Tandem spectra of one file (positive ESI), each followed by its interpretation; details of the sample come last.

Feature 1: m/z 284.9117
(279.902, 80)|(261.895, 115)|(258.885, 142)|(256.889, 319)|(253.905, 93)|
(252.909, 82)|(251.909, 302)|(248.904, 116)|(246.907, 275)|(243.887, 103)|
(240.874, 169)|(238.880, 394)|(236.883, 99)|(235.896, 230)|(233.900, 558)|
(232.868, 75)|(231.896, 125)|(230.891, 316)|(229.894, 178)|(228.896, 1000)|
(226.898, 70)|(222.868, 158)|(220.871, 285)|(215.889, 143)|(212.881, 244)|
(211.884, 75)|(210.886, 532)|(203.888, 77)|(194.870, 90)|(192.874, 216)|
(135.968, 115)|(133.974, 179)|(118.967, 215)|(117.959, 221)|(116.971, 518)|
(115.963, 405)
Reads as inorganic or metal-containing ion. Estimated probability 0.80. Retention time: 12.0 min.

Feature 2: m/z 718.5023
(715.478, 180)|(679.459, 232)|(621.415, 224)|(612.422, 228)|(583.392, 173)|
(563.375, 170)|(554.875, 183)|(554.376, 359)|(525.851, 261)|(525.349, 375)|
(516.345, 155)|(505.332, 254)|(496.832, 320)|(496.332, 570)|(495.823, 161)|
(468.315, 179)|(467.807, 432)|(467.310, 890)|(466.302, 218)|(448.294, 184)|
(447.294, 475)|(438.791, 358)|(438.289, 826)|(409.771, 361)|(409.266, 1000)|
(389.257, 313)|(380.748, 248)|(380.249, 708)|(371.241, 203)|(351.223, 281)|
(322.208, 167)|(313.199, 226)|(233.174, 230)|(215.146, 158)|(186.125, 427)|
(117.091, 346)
Formula candidates: C38H73NO9P+ (74% of fragment height). Retention time: 12.1 min.

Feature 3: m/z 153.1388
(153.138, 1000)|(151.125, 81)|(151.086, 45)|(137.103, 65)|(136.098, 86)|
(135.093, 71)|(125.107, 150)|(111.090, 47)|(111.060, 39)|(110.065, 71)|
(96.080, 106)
Composition C9H17N2+; not identified further. Retention time: 12.1 min.

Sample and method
Organism or sample type: Homo sapiens
Acquired on: maXis
Preparation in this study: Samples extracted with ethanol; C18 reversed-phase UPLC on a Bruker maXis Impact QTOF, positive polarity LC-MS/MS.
Clinical group: healthy late preterm infant
Method: C18 RP-UPLC maXis Impact positive mode
Material: skin swab
